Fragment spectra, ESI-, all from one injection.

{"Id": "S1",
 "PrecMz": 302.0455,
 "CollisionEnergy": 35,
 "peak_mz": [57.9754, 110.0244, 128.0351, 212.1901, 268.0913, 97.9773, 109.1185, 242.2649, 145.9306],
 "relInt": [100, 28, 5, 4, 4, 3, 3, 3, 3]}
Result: No formula scored well. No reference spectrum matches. The spectrum may be mixed. Eluted at 2.9 min.

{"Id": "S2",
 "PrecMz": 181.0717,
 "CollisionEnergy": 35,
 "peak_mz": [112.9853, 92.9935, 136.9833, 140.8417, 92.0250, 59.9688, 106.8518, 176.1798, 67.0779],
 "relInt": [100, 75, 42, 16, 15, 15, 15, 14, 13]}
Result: Ion formula probably C6H13O6-. Much of the strong signal is not assigned to this ion. The spectrum may be mixed. Eluted at 2.9 min.

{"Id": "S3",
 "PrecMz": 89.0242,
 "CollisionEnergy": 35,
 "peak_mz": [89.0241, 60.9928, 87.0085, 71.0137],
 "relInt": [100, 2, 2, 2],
 "label": ["precursor", "CHO3- (loss of C2H4)", "", "C3H3O2- (loss of H2O)"]}
Result: Likely Lactic acid, CC(O)C(=O)O (C3H6O3, [M-H]-). Confidence 0.87. Eluted at 2.9 min.
Candidates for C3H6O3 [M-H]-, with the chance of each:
- Lactic acid, CC(O)C(=O)O: 87%
- Dihydroxyacetone, O=C(CO)CO: 6%
- something else: 7%

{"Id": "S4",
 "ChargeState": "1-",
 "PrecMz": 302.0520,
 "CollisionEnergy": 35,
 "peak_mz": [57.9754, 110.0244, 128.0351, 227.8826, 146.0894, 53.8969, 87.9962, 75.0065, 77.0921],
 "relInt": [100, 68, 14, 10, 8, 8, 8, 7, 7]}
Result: Ion formula probably C11H12NO9-. This scan alone may not settle the call. Much of the strong signal is not assigned to this ion. Eluted at 2.9 min.

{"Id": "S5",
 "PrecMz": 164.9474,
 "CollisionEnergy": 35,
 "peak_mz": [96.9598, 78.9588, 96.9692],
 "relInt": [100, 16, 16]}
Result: Likely inorganic or metal-containing ion. Confidence 0.80. The spectrum may be mixed. Eluted at 2.9 min.

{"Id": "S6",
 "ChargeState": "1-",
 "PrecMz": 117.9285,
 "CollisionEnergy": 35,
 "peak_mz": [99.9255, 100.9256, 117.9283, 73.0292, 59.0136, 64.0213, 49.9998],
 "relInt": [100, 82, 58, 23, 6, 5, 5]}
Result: Likely inorganic or metal-containing ion. Confidence 0.80. Eluted at 2.9 min.

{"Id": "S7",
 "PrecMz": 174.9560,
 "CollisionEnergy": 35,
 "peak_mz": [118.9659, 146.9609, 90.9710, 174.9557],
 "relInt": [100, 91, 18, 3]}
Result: Reads as calcium adduct ion (CaC3H3O6-). Confidence 0.89. Eluted at 3.0 min.

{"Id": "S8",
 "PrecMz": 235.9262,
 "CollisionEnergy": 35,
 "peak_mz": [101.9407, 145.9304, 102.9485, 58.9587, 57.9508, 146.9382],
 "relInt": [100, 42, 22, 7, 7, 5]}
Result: Likely inorganic or metal-containing ion. Confidence 0.80. Eluted at 3.0 min.

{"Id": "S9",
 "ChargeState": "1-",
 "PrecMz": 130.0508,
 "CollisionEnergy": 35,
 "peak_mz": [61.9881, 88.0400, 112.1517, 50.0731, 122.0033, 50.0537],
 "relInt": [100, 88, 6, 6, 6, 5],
 "label": ["", "C3H6NO2- (loss of C2H2O)", "", "", "", ""]}
Result: Ion formula probably C5H8NO3-. Confidence 0.82. Eluted at 3.0 min.

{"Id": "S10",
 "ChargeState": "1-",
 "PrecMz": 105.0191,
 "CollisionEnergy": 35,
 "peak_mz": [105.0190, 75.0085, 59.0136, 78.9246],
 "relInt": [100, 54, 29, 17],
 "label": ["precursor", "C2H3O3- (loss of CH2O)", "C2H3O2- (loss of CH2O2)", ""]}
Result: Ion formula probably C3H5O4-. Confidence 0.76. Eluted at 3.0 min.

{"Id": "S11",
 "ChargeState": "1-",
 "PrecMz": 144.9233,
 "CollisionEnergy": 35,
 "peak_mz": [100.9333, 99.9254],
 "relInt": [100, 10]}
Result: Likely inorganic or metal-containing ion. Confidence 0.80. Eluted at 3.0 min.

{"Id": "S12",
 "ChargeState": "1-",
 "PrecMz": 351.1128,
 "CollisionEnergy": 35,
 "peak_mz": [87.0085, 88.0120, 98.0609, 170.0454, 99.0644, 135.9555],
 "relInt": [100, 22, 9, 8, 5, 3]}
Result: Likely formula C13H21NO10 ([M-H]-, ion C13H20NO10-). Likely class: Organooxygen compounds. The selected precursor is its M+1 isotope peak. Confidence 0.90. Eluted at 3.0 min.

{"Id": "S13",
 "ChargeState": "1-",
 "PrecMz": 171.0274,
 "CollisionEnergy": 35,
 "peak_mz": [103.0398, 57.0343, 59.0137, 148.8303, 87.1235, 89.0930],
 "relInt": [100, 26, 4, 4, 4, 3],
 "label": ["C4H7O3- (loss of CHNaO2)", "C3H5O- (loss of C2H3NaO4)", "", "", "", ""]}
Result: Tentatively 3-hydroxybutyric acid, CC(O)CC(=O)O (C4H8O3, [M-H+HCOONa]-). This ion alone may not settle the call. Confidence 0.51. Eluted at 3.0 min.

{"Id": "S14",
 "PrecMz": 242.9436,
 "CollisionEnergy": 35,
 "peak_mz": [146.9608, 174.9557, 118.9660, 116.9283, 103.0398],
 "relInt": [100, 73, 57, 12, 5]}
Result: Likely inorganic or metal-containing ion. This scan alone may not settle the call. Confidence 0.78. Eluted at 3.0 min.

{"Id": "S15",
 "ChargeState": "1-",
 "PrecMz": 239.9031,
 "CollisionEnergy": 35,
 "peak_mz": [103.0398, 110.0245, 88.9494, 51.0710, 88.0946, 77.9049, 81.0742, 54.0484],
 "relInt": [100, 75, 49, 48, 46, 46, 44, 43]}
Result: Likely inorganic or metal-containing ion. This scan alone may not settle the call. Confidence 0.78. Eluted at 3.0 min.

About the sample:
Source: Homo sapiens
Mass spectrometer: Thermo Fusion Tribrid Orbitrap
Study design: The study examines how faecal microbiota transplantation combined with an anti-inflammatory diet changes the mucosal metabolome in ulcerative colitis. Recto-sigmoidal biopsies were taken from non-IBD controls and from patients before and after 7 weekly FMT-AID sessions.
This injection: treatment: none (non-IBD control); material: colon biopsy; clinical group: non-IBD control; sample source: Biopsy; factor: Control
Dataset: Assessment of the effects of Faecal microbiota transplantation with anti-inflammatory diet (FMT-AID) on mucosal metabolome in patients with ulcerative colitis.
